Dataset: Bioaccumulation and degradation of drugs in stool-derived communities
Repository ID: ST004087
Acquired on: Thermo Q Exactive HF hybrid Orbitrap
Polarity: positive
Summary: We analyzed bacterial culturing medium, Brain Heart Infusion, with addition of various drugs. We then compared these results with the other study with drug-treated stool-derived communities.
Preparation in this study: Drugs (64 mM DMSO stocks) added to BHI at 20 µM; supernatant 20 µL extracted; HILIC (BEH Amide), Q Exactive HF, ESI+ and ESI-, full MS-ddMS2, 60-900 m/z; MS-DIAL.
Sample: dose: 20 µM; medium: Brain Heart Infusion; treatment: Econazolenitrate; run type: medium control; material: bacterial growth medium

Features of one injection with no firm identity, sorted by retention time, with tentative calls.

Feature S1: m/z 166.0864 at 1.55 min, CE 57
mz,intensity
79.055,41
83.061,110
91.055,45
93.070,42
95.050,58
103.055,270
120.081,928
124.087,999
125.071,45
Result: C9H11NO2, seen as [M+H]+; assigned to Phenylalanine, NC(Cc1ccccc1)C(=O)O. Estimated probability 0.91. The spectrum may be mixed.
Peak assignments: 79.055: C6H7+ (piece *c1ccccc1); 91.055: C7H7+ benzyl/tropylium; 93.070: C7H9+ (piece *Cc1ccccc1); 95.050: C6H7O+ loss of C3H5NO; 103.055: C8H7+ loss of CH5NO2; 120.081: C8H10N+ phenylalanine immonium
Possible structures for C9H11NO2 [M+H]+ (probability): Phenylalanine, NC(Cc1ccccc1)C(=O)O 0.91; none of these 0.09

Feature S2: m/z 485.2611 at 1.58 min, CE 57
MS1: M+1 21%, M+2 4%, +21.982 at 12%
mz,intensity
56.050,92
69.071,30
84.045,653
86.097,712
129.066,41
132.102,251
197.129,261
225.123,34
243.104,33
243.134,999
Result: Ion formula probably C22H37N4O8+. Estimated probability 0.90.
Peak assignments: 56.050: C3H6N+; 84.045: C4H6NO+; 86.097: C5H12N+; 129.066: C5H9N2O2+; 132.102: C6H14NO2+; 197.129: C10H17N2O2+; 243.134: C11H19N2O4+

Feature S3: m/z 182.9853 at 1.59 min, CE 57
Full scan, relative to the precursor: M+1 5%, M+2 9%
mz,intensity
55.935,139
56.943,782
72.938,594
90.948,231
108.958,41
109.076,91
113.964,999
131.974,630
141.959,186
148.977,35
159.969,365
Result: Reads as inorganic or metal-containing ion. Estimated probability 0.80.

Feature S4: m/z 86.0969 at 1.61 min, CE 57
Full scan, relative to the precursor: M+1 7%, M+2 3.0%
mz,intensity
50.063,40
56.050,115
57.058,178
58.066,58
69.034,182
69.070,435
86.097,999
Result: Ion C5H12N+, likely [M+H]+ of C5H11N; structure open. Estimated probability 0.79.
Peak assignments: 56.050: C3H6N+ loss of C2H6; 58.066: C3H8N+ loss of C2H4; 69.070: C5H9+ loss of NH3; 86.097: precursor
Possible structures for C5H11N [M+H]+ (probability): pentan-2-imine, CCCC(C)=N 0.15; Piperidine, C1CCNCC1 0.10; none of these 0.75

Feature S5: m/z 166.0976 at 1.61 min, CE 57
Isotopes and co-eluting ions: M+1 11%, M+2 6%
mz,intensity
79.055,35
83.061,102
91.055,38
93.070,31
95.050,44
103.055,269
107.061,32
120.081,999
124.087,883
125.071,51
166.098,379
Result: Ion C8H12N3O+, likely [M+H]+ of C8H11N3O; structure open.

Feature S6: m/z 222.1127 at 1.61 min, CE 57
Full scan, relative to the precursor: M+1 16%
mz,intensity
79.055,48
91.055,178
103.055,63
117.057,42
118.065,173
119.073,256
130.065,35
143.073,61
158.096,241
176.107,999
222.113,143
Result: [M+H]+ of C12H15NO3; best candidate, uncertain: 2-(2-oxopropylamino)-3-phenylpropanoic acid, CC(=O)CNC(Cc1ccccc1)C(=O)O. Class: Carboxylic acids and derivatives. Estimated probability 0.65.
Peak assignments: 79.055: C6H7+; 91.055: C7H7+; 103.055: C8H7+; 118.065: C8H8N+; 119.073: C8H9N+•; 158.096: C11H12N+ loss of CH2O2 + H2O; 176.107: C11H14NO+ loss of CH2O2; 222.113: precursor
Possible structures for C12H15NO3 [M+H]+ (probability): 2-(2-oxopropylamino)-3-phenylpropanoic acid, CC(=O)CNC(Cc1ccccc1)C(=O)O 0.65; none of these 0.35

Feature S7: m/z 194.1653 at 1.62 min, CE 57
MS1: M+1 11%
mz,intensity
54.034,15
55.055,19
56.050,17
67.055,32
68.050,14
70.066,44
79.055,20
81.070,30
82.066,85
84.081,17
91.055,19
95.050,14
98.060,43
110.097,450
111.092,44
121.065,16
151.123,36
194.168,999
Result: Tentative formulas, best first: C11H20N3+, score 0.83. If right, neutral C11H19N3, [M+H]+. Under C11H20N3+: assigned ions: 151.123 C9H15N2+, 111.092 C6H11N2+, 110.097 C7H12N+, 91.055 C7H7+, 82.066 C5H8N+, 81.070 C6H9+, 79.055 C6H7+, 70.066 C4H8N+, 67.055 C5H7+, 55.055 C4H7+.

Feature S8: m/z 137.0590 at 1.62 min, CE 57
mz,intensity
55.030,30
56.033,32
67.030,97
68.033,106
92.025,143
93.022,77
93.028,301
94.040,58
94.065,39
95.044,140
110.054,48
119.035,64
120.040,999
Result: Fragments with one fitting formula: 94.040 C4H4N3+, 92.025 C4H2N3+, 67.030 C3H3N2+. The spectrum may be mixed.

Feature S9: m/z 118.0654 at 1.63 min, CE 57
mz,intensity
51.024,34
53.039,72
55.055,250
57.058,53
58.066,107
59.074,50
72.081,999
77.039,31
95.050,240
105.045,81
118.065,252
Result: Composition C8H8N+; not identified further. Possibly formed in the source. Much of the strong signal is not assigned to this ion. The spectrum may be mixed.

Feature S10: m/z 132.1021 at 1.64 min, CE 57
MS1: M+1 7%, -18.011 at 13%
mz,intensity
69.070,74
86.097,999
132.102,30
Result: Ion C6H14NO2+, likely [M+H]+ of C6H13NO2; structure open. Estimated probability 0.77.
Peak assignments: 69.070: C5H9+ loss of CH5NO2; 86.097: C5H12N+ loss of CH2O2; 132.102: precursor
Possible structures for C6H13NO2 [M+H]+ (probability): Leucine, CC(C)CC(N)C(=O)O 0.34; Isoleucine, CCC(C)C(N)C(=O)O 0.08; Norleucine, CCCCC(N)C(=O)O 0.03; none of these 0.55

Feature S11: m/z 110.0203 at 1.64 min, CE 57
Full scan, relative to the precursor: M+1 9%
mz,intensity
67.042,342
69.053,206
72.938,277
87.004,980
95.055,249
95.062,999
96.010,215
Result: Probably not a sample metabolite as such: magnesium adduct ion, MgC2H4N3O+. A better scan would help confirm this. Estimated probability 0.90.

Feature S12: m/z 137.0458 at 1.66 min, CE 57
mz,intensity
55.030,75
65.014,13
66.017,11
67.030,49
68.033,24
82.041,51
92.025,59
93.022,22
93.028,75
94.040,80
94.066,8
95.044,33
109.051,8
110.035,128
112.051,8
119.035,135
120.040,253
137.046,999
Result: Ion C5H5N4O+, likely [M+H]+ of C5H4N4O; structure open. Estimated probability 0.88. The spectrum may be mixed.
Peak assignments: 55.030: C2H3N2+ loss of C3H2N2O; 65.014: C3HN2+ loss of C2H4N2O; 67.030: C3H3N2+ loss of C2H2N2O; 82.041: C3H4N3+ loss of C2HNO; 92.025: C4H2N3+ loss of CH3NO; 94.040: C4H4N3+ loss of HNCO; 110.035: C4H4N3O+ loss of HCN; 119.035: C5H3N4+ loss of H2O; 137.046: precursor
Possible structures for C5H4N4O [M+H]+ (probability): Hypoxanthine, Oc1ncnc2nc[nH]c12 0.09; Allopurinol, Oc1ncnc2n[nH]cc12 0.05; none of these 0.86

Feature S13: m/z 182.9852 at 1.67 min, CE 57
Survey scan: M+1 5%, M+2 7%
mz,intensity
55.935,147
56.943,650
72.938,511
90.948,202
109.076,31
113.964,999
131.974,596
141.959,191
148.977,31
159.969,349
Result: Reads as inorganic or metal-containing ion. Estimated probability 0.80.

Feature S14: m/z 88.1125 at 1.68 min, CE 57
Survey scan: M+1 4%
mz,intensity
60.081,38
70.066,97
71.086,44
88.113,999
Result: Composition C5H14N+; not identified further.

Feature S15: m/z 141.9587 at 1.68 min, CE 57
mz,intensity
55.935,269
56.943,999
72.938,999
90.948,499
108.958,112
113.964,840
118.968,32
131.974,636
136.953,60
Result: Reads as inorganic or metal-containing ion. Estimated probability 0.80.

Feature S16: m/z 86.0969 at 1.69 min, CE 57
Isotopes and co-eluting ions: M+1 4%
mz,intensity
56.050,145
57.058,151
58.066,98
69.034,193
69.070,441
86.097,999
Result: Ion C5H12N+, likely [M+H]+ of C5H11N; structure open. Estimated probability 0.86.
Peak assignments: 56.050: C3H6N+ loss of C2H6; 58.066: C3H8N+ loss of C2H4; 69.070: C5H9+ loss of NH3; 86.097: precursor
Possible structures for C5H11N [M+H]+ (probability): Piperidine, C1CCNCC1 0.39; 3-methylbutan-1-imine, CC(C)CC=N 0.10; 2-methylbutan-1-imine, CCC(C)C=N 0.04; none of these 0.47

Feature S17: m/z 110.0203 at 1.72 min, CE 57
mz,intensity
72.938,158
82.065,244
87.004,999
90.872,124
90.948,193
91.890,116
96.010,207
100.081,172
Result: Probably not a sample metabolite as such: magnesium adduct ion, MgC2H4N3O+. A better scan would help confirm this. Estimated probability 0.90.

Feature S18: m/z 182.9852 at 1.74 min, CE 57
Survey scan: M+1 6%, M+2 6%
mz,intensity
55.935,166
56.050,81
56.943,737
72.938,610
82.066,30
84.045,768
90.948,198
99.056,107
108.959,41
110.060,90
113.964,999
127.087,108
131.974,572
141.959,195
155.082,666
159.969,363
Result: Reads as inorganic or metal-containing ion. Estimated probability 0.80.

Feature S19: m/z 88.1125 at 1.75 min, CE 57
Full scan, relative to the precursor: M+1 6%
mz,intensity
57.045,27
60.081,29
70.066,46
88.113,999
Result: Composition C5H14N+; not identified further. A better scan would help confirm this.

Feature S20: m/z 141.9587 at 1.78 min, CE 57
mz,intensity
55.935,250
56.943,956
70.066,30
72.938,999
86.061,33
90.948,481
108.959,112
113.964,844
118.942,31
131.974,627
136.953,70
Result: Reads as inorganic or metal-containing ion. Estimated probability 0.80.

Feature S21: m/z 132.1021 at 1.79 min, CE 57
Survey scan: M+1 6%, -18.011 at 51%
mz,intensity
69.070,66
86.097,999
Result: Ion C6H14NO2+, likely [M+H]+ of C6H13NO2; structure open. Estimated probability 0.77.
Peak assignments: 69.070: C5H9+ loss of CH5NO2; 86.097: C5H12N+ loss of CH2O2
Possible structures for C6H13NO2 [M+H]+ (probability): Leucine, CC(C)CC(N)C(=O)O 0.29; Norleucine, CCCCC(N)C(=O)O 0.08; none of these 0.63

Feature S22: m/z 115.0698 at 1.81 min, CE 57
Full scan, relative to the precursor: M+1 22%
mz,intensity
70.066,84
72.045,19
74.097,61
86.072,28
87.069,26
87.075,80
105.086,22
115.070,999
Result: Composition C4H8N3O+; not identified further. The selected precursor is its M+1 isotope peak.

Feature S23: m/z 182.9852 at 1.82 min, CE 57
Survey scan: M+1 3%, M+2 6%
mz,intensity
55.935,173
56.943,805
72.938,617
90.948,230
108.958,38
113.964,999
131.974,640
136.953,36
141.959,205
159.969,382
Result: Reads as inorganic or metal-containing ion. Estimated probability 0.80.

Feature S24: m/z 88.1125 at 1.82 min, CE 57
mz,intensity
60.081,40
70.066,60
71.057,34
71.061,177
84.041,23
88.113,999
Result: Composition C5H14N+; not identified further. A better scan would help confirm this.

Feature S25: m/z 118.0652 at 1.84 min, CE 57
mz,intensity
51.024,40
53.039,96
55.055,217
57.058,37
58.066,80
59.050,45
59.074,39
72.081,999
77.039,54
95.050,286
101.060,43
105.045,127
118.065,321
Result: Composition C8H8N+; not identified further. A better scan would help confirm this. Much of the strong signal is not assigned to this ion. The spectrum may be mixed.
